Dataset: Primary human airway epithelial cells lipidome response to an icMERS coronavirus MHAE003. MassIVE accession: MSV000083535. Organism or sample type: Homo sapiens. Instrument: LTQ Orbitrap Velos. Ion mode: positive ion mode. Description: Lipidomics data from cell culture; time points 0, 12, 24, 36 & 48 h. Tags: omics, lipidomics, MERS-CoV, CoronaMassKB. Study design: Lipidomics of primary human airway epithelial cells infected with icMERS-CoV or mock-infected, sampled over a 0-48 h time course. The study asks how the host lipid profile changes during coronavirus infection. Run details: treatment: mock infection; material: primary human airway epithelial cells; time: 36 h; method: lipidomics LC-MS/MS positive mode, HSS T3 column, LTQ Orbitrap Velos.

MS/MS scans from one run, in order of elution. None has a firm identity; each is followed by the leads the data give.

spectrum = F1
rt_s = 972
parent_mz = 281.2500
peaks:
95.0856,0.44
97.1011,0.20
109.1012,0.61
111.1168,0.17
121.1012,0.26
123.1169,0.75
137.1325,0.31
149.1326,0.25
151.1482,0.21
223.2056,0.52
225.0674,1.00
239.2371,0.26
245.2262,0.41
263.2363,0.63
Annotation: Formula: undetermined. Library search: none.

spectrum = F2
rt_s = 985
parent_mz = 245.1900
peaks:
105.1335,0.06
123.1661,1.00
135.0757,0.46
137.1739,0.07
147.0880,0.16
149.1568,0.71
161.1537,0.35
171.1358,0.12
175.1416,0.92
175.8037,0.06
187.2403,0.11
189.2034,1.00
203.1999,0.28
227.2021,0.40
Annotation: Ion formula C17H25O+; adduct and structure open. This scan alone may not settle the call. Much of the strong signal is not assigned to this ion.

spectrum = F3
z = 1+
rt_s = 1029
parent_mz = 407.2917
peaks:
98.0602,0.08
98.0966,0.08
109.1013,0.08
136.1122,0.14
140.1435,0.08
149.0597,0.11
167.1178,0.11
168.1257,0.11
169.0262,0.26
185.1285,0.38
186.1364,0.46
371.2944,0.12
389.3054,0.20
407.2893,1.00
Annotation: By mass alone: 140.1435 C9H18N+, 136.1122 C9H14N+, 109.1013 C8H13+, 98.0966 C6H12N+. Formula: undetermined. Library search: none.

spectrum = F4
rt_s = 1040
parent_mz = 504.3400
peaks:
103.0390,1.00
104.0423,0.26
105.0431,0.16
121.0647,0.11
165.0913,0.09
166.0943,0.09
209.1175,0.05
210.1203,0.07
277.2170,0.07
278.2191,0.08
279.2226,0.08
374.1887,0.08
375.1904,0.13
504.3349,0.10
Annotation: By mass alone: 103.0390 C4H7O3+. Formula: undetermined. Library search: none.

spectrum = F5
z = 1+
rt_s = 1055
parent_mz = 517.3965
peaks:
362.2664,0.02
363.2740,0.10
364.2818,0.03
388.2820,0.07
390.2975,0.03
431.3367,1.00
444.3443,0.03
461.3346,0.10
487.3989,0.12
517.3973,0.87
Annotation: Formula candidates: C31H53N2O4+ (score 0.09, explains 97%). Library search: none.

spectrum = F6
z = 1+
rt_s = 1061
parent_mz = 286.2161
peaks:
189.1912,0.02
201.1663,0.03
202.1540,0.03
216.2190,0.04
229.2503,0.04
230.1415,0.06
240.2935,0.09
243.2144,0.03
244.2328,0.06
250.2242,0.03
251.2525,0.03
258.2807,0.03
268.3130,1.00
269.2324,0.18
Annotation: Ion formula probably C19H28NO+. This ion alone may not settle the call. Much of the strong signal is not assigned to this ion.

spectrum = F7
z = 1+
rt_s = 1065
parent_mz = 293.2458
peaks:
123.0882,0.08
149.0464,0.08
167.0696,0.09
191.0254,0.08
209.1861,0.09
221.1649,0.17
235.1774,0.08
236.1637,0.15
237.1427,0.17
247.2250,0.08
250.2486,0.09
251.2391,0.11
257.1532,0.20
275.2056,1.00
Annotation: Formula: undetermined. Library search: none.

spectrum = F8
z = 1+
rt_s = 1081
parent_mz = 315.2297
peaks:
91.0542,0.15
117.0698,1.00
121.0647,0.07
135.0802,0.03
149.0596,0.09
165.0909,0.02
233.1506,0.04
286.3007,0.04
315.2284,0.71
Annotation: Formula candidates: C21H31O2+ (score 0.73, explains 88%); C19H32NaO2+ (score 0.15, explains 78%). Assuming C21H31O2+: fragment formulas: 149.0596 C9H9O2+, 121.0647 C8H9O+, 117.0698 C9H9+, 91.0542 C7H7+. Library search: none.

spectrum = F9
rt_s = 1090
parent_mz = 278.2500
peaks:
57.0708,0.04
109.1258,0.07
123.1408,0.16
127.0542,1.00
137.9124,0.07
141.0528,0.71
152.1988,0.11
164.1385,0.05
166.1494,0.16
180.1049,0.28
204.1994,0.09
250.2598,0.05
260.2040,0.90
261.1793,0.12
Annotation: Formula: undetermined. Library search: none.

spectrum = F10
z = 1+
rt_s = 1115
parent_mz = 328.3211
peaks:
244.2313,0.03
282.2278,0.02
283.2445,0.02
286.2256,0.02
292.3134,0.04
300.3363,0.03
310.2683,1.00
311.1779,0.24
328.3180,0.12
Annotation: Ion formula probably C20H42NO2+. Much of the strong signal is not assigned to this ion.

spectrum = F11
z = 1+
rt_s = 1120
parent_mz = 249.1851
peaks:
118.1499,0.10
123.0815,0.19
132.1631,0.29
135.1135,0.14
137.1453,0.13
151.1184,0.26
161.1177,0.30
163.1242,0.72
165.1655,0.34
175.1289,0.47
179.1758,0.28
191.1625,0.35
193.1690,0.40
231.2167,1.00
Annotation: Ion formula C16H25O2+; adduct and structure open. This scan alone may not settle the call. Much of the strong signal is not assigned to this ion.

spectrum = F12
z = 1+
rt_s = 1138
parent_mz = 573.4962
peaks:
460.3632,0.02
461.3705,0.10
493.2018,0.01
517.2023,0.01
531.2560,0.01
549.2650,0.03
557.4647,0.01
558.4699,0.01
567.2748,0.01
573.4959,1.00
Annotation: Formula candidates: C36H65N2O3+ (score 0.08, explains 50%). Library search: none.

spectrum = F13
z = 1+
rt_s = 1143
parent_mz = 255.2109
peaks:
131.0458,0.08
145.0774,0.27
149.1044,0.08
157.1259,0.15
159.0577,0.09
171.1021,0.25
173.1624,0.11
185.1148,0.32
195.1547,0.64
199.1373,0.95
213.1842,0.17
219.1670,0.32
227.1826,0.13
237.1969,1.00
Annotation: Formula: undetermined. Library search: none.

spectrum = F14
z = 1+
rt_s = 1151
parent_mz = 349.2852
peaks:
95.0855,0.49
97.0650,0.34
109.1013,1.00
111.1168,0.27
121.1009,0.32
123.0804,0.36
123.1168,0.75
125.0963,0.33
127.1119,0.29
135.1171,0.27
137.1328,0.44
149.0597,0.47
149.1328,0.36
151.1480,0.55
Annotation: By mass alone: 151.1480 C11H19+, 149.1328 C11H17+, 137.1328 C10H17+, 135.1171 C10H15+, 123.1168 C9H15+, 121.1009 C9H13+, 111.1168 C8H15+, 109.1013 C8H13+, 95.0855 C7H11+. Formula candidates: C21H37N2O2+ (score 0.32, explains 100%). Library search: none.

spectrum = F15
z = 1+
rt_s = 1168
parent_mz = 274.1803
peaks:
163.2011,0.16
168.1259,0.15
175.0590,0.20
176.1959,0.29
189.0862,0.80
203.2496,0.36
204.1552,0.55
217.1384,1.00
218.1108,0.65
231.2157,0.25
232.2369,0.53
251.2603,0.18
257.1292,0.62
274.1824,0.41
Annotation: Ion formula probably C17H24NO2+. This scan alone may not settle the call. Much of the strong signal is not assigned to this ion.

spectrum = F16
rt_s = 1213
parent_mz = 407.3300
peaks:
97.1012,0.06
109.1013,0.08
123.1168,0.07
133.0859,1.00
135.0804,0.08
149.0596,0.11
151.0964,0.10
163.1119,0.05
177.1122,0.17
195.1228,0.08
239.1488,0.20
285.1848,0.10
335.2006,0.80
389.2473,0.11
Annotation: By mass alone: 123.1168 C9H15+, 109.1013 C8H13+, 97.1012 C7H13+. Formula: undetermined. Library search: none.

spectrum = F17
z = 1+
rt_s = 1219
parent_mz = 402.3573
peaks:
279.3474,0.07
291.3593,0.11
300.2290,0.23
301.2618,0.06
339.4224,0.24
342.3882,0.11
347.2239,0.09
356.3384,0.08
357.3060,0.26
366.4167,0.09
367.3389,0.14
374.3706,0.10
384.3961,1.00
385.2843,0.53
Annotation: Ion formula probably C23H48NO4+. This scan alone may not settle the call. Much of the strong signal is not assigned to this ion.

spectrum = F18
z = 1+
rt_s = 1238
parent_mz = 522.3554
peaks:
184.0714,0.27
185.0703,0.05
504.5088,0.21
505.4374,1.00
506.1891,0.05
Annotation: Ion formula C26H53NO7P+; adduct and structure open. This scan alone may not settle the call. Much of the strong signal is not assigned to this ion.

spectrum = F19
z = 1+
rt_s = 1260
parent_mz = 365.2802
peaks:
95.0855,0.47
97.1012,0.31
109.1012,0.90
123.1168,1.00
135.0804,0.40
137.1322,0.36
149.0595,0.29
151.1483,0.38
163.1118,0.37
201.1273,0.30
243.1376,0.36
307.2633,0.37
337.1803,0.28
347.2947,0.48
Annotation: By mass alone: 151.1483 C11H19+, 137.1322 C10H17+, 123.1168 C9H15+, 109.1012 C8H13+, 97.1012 C7H13+, 95.0855 C7H11+. Formula: undetermined. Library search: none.

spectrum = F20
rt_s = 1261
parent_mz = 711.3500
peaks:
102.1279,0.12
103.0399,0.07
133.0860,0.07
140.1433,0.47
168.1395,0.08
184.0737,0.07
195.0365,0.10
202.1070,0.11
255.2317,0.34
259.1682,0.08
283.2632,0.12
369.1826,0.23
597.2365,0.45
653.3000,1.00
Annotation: By mass alone: 140.1433 C9H18N+, 102.1279 C6H16N+. Formula: undetermined. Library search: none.

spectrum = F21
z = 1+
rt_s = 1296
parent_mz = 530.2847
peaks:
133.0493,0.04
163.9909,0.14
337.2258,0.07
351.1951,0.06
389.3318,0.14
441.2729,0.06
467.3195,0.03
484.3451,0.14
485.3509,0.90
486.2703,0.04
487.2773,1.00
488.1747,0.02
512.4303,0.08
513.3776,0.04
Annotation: Ion formula C24H46NNaO8P+; adduct and structure open. This scan alone may not settle the call. Much of the strong signal is not assigned to this ion.

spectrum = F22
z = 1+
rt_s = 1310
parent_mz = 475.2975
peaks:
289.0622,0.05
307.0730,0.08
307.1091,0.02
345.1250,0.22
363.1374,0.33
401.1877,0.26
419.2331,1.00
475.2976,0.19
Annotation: Tentatively bis(2,4-ditert-butylphenyl) hydrogen phosphate, CC(C)(C)c1ccc(OP(=O)(O)Oc2ccc(C(C)(C)C)cc2C(C)(C)C)c(C(C)(C)C)c1 (C28H43O4P, [M+H]+). This scan alone may not settle the call. Estimated probability 0.59.
Peaks: 419.2331 C24H36O4P+ (loss of C4H8); 475.2976 C28H44O4P+ (precursor)
Candidates for C28H43O4P [M+H]+, with the chance of each: bis(2,4-ditert-butylphenyl) hydrogen phosphate, CC(C)(C)c1ccc(OP(=O)(O)Oc2ccc(C(C)(C)C)cc2C(C)(C)C)c(C(C)(C)C)c1: 0.59; something else: 0.41

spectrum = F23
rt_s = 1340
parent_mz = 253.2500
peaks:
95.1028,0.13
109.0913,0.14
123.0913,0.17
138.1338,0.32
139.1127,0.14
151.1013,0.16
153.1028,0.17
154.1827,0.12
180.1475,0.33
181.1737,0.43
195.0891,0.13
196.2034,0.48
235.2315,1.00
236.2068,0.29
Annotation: Formula: undetermined. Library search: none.

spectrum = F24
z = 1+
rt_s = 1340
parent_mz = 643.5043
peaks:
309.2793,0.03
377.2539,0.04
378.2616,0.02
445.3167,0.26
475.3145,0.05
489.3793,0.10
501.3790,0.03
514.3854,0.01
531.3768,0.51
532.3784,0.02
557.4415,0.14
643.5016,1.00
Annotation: Reads as inorganic or metal-containing ion. This scan alone may not settle the call. Estimated probability 0.61.

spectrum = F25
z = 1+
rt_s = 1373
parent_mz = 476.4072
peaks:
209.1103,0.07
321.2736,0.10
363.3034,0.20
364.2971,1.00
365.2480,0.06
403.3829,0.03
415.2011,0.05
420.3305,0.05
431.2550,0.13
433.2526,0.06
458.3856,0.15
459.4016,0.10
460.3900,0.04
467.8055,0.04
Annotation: Formula candidates: C30H54NO3+ (score 0.25, explains 39%). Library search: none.

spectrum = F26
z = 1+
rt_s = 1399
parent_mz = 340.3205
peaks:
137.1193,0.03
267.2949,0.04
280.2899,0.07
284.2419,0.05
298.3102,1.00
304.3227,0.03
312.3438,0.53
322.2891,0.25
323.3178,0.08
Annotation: Ion formula probably C21H42NO2+. Estimated probability 0.83.
Peaks: 298.3102 C19H40NO+ (loss of C2H2O)

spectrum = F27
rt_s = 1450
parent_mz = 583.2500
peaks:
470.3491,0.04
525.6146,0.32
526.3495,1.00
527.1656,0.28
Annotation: Ion formula probably C30H40NaO10+. Much of the strong signal is not assigned to this ion.

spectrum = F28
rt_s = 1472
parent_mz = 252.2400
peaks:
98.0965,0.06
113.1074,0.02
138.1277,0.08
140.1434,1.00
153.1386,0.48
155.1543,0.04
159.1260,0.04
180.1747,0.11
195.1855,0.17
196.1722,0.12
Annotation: Likely formula C15H29N3 ([M+H]+, ion C15H30N3+). Estimated probability 0.76.
Peaks: 98.0965 C6H12N+; 138.1277 C9H16N+; 140.1434 C9H18N+; 153.1386 C9H17N2+ (loss of C6H13N); 155.1543 C9H19N2+ (loss of C6H11N); 180.1747 C12H22N+ (loss of C3H8N2); 195.1855 C12H23N2+ (loss of C3H7N)

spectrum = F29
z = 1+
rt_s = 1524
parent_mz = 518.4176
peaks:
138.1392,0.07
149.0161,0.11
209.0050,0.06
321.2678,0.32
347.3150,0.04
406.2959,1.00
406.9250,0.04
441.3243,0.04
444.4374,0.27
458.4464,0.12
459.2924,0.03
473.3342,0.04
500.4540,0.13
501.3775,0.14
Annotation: Formula candidates: C32H56NO4+ (score 0.27, explains 46%). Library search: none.
